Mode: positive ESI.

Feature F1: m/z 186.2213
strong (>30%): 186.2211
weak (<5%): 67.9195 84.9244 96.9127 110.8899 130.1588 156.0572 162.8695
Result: Ion formula C12H28N+; adduct and structure open. Eluted at 499 s.

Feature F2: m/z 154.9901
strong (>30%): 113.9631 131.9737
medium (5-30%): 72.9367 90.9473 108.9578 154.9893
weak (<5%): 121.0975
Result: Reads as inorganic or metal-containing ion. (p = 0.80). Eluted at 502 s.

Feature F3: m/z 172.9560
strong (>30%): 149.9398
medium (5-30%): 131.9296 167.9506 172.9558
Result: Reads as inorganic or metal-containing ion. (p = 0.80). Eluted at 506 s.

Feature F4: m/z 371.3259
strong (>30%): 268.2622 [C17H34NO+]
medium (5-30%): 119.9933 160.1095 168.9369
weak (<5%): 62.0619 65.9369 116.0571 150.1447 169.8696 185.9463 240.2910 323.3082
Result: Ion formula probably C21H43N2O3+. (p = 0.75). Eluted at 512 s.

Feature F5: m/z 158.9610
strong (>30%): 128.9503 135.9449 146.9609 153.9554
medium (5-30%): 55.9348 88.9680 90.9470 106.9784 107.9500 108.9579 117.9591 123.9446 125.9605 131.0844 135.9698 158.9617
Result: Reads as inorganic or metal-containing ion. (p = 0.80). Eluted at 524 s.

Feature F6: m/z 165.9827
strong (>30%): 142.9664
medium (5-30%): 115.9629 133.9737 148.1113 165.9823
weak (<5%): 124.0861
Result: Reads as inorganic or metal-containing ion. (p = 0.80). Eluted at 527 s.

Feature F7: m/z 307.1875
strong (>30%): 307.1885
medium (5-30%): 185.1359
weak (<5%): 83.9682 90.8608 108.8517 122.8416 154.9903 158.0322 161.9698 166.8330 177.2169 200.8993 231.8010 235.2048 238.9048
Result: Ion formula probably C18H27O4+. This scan alone may not settle the call. Eluted at 529 s.

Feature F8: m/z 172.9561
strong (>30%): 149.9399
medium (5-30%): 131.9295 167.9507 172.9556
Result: Reads as inorganic or metal-containing ion. (p = 0.80). Eluted at 542 s.

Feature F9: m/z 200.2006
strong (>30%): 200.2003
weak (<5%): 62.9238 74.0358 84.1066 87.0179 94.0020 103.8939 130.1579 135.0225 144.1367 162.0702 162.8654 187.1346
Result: C12H26NO+; most likely C12H25NO as [M+H]+. No structure assigned. Eluted at 546 s.

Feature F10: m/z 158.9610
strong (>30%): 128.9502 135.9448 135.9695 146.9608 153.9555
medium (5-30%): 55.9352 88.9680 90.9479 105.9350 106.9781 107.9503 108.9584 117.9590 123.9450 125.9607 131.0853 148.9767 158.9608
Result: Reads as inorganic or metal-containing ion. (p = 0.80). Eluted at 548 s.

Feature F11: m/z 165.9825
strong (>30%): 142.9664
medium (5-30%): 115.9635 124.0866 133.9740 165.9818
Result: Reads as inorganic or metal-containing ion. (p = 0.80). Eluted at 556 s.

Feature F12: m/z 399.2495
strong (>30%): 199.0723 [C6H16O5P+]
medium (5-30%): 69.0465 71.0133 [C3H3O2+] 83.0853 [C6H11+] 86.0897 101.0955 [C6H13O+ (piece *CCOCCCC)] 111.0017 120.1087 143.0099 [C2H8O5P+] 160.0617 235.0893 235.7403 262.1862 296.2927 299.1617 [C12H28O6P+ (piece *OP(=O)(OCCOCCCC)OCCOCCCC)]
Result: [M+H]+ of C18H39O7P, probably Tri(butoxyethyl)phosphate, CCCCOCCOP(=O)(OCCOCCCC)OCCOCCCC. Likely class: Organic phosphoric acids and derivatives. (p = 0.86). Eluted at 575 s.
Ranked candidates for C18H39O7P [M+H]+: 86% Tri(butoxyethyl)phosphate, CCCCOCCOP(=O)(OCCOCCCC)OCCOCCCC; 14% none of these

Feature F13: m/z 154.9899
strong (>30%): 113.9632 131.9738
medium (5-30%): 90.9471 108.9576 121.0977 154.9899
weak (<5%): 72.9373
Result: Reads as inorganic or metal-containing ion. (p = 0.80). Eluted at 577 s.

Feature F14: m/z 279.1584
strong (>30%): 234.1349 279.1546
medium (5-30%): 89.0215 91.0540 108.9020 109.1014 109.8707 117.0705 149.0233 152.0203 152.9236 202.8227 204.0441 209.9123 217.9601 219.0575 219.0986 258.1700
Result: Ion formula C16H23O4+; adduct and structure open. This scan alone may not settle the call. Eluted at 586 s.

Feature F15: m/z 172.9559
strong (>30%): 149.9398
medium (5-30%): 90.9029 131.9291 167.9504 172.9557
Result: Reads as inorganic or metal-containing ion. (p = 0.80). Eluted at 594 s.

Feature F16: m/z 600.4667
strong (>30%): 89.0592 [C4H9O2+] 133.0853 [C6H13O3+]
medium (5-30%): 107.0698 [C4H11O3+] 177.1114 [C8H17O4+]
weak (<5%): 87.0435 [C4H7O2+] 415.2559
Result: Likely Polidocanol, CCCCCCCCCCCCOCCOCCOCCOCCOCCOCCOCCOCCOCCO or a close isomer (C30H62O10, [M+NH4]+). Likely class: Organooxygen compounds. (p = 0.86). Eluted at 601 s.
Ranked candidates for C30H62O10 [M+NH4]+: 86% Polidocanol, CCCCCCCCCCCCOCCOCCOCCOCCOCCOCCOCCOCCOCCO; 14% none of these

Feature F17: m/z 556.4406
strong (>30%): 89.0592 [C4H9O2+] 133.0854 [C6H13O3+]
medium (5-30%): 107.0698 [C4H11O3+] 177.1115 [C8H17O4+] 371.2266 [C16H35O9+]
weak (<5%): 327.2009 [C14H31O8+]
Result: Likely Octaethylene glycol monododecyl ether, CCCCCCCCCCCCOCCOCCOCCOCCOCCOCCOCCOCCO or a close isomer (C28H58O9, [M+NH4]+). Likely class: Organooxygen compounds. (p = 0.74). Eluted at 601 s.
Ranked candidates for C28H58O9 [M+NH4]+: 74% Octaethylene glycol monododecyl ether, CCCCCCCCCCCCOCCOCCOCCOCCOCCOCCOCCOCCO; 26% none of these

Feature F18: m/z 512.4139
strong (>30%): 89.0591 [C4H9O2+] 133.0853 [C6H13O3+]
medium (5-30%): 71.0851 [C5H11+] 85.1005 [C6H13+] 107.0692 [C4H11O3+] 177.1113 [C8H17O4+] 239.1472 [C10H23O6+] 256.2613 [C16H34NO+] 283.1724 [C12H27O7+] 327.2007 [C14H31O8+]
weak (<5%): 57.0702 [C4H9+] 73.0642 [C4H9O+] 87.0431 [C4H7O2+] 97.1004 [C7H13+] 169.1938 [C12H25+] 283.2606
Result: Tentatively Dodecylheptaglycol, CCCCCCCCCCCCOCCOCCOCCOCCOCCOCCOCCO or a related isomer (C26H54O8, [M+NH4]+). Likely class: Organooxygen compounds. (p = 0.68). Eluted at 608 s.
Ranked candidates for C26H54O8 [M+NH4]+: 68% Dodecylheptaglycol, CCCCCCCCCCCCOCCOCCOCCOCCOCCOCCOCCO; 32% none of these

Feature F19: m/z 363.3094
strong (>30%): 89.0591 133.0853
medium (5-30%): 57.0701 [C4H9+] 71.0851 [C5H11+] 85.1006 [C6H13+] 107.0697 [C4H11O3+] 151.0960 [C6H15O4+] 177.1115 195.1219 [C8H19O5+]
Result: Tentatively 3,6,9,12-Tetraoxatetracosan-1-ol, CCCCCCCCCCCCOCCOCCOCCOCCO or a related isomer (C20H42O5, [M+H]+). Likely class: Organooxygen compounds. (p = 0.65). Eluted at 610 s.
Ranked candidates for C20H42O5 [M+H]+: 65% 3,6,9,12-Tetraoxatetracosan-1-ol, CCCCCCCCCCCCOCCOCCOCCOCCO; 35% none of these

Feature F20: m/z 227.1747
strong (>30%): 100.1115 [C6H14N+] 209.1640 [C12H21N2O+] 227.1745 [C12H23N2O2+ precursor]
Result: Tentatively 1,8-diazacyclotetradecane-2,7-dione, O=C1CCCCC(=O)NCCCCCCN1 (C12H22N2O2, [M+H]+). (p = 0.65). Eluted at 611 s.
Ranked candidates for C12H22N2O2 [M+H]+: 65% 1,8-diazacyclotetradecane-2,7-dione, O=C1CCCCC(=O)NCCCCCCN1; 35% none of these

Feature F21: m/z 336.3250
strong (>30%): 301.2887 [C22H37+] 319.2990 [C22H39O+] 336.3270 [C22H42NO+ precursor]
medium (5-30%): 76.9538 81.0700 [C6H9+] 83.0855 [C6H11+] 90.0421 95.0853 [C7H11+] 97.1014 [C7H13+] 102.9150 109.1007 [C8H13+] 128.1063 [C7H14NO+] 135.1165 [C10H15+] 151.1123 161.1323 [C12H17+] 168.7973 303.3419 310.8396
Result: Ion formula C22H42NO+; adduct and structure open. (p = 0.99). Eluted at 613 s.

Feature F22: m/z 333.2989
strong (>30%): 71.0852 [C5H11+] 85.1006 [C6H13+] 89.0591 151.0959 [C6H15O4+]
medium (5-30%): 53.0706 57.0701 [C4H9+] 72.9335 88.8699 108.9863 133.0848 184.1047 196.0834 210.1903 293.2992 315.1944 315.2267 327.9003
Result: Tentatively 2-[2-(2-tridecoxyethoxy)ethoxy]ethanol, CCCCCCCCCCCCCOCCOCCOCCO or a related isomer (C19H40O4, [M+H]+). Likely class: Organooxygen compounds. (p = 0.61). Eluted at 614 s.
Ranked candidates for C19H40O4 [M+H]+: 61% 2-[2-(2-tridecoxyethoxy)ethoxy]ethanol, CCCCCCCCCCCCCOCCOCCOCCO; 4% 2-[2-[2-(11-methyldodecoxy)ethoxy]ethoxy]ethanol, CC(C)CCCCCCCCCCOCCOCCOCCO; 35% none of these

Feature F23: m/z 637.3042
strong (>30%): 337.0228 393.0852 [C15H23O8P2+] 525.1785 [C25H35O8P2+] 581.2410 [C29H43O8P2+]
medium (5-30%): 147.1163 [C11H15+] 239.0456 [C11H12O4P+] 469.1161 [C21H27O8P2+]
weak (<5%): 637.3038 [C33H51O8P2+ precursor]
Result: Tentatively CC(C)(C)c1ccc(OP2(=O)OCC3(CO2)COP(=O)(Oc2ccc(C(C)(C)C)cc2C(C)(C)C)OC3)c(C(C)(C)C)c1 (C33H50O8P2, [M+H]+). This scan alone may not settle the call. (p = 0.60). Eluted at 629 s.
Ranked candidates for C33H50O8P2 [M+H]+: 60% CC(C)(C)c1ccc(OP2(=O)OCC3(CO2)COP(=O)(Oc2ccc(C(C)(C)C)cc2C(C)(C)C)OC3)c(C(C)(C)C)c1; 40% none of these

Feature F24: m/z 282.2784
strong (>30%): 247.2415 [C18H31+] 265.2521 [C18H33O+] 282.2785 [C18H36NO+ precursor]
medium (5-30%): 69.0696 [C5H9+] 81.0695 [C6H9+] 83.0852 [C6H11+] 95.0851 [C7H11+] 97.1008 [C7H13+] 100.0753 [C5H10NO+] 109.1008 [C8H13+] 111.1165 [C8H15+] 114.0910 [C6H12NO+] 121.1008 [C9H13+] 128.1066 [C7H14NO+] 135.1165 [C10H15+] 142.1223 [C8H16NO+] 149.1322 [C11H17+] 163.1478
Result: Tentatively the lipid FA 18:1 amide (C18H35NO, [M+H]+). (p = 0.57). Eluted at 633 s.

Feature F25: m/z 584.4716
strong (>30%): 89.0592 [C4H9O2+] 133.0854 [C6H13O3+]
medium (5-30%): 107.0698 [C4H11O3+] 177.1115 [C8H17O4+] 371.2265 [C16H35O9+]
Result: Tentatively CCCCCCCCCCCCCCOCCOCCOCCOCCOCCOCCOCCOCCO or a related isomer (C30H62O9, [M+NH4]+). Likely class: Organooxygen compounds. (p = 0.60). Eluted at 635 s.
Ranked candidates for C30H62O9 [M+NH4]+: 60% CCCCCCCCCCCCCCOCCOCCOCCOCCOCCOCCOCCOCCO; 40% none of these

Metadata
Acquired on: LTQ Orbitrap Elite
Run type: blank
Title: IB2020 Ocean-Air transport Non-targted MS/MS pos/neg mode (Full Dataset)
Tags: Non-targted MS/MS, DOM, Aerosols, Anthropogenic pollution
